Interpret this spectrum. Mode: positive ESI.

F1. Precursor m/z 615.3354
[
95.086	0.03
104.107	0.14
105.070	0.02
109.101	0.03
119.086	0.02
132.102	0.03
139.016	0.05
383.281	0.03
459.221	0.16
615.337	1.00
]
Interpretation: Fragments with one fitting formula: 132.102 C6H14NO2+, 119.086 C9H11+, 109.101 C8H13+, 105.070 C8H9+, 104.107 C5H14NO+, 95.086 C7H11+. Often a marker: 104.107 (choline); isomers are possible. Retention 10.2 min.

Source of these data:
Source given for the study: environmental samples
MS platform: Q Exactive
Sample: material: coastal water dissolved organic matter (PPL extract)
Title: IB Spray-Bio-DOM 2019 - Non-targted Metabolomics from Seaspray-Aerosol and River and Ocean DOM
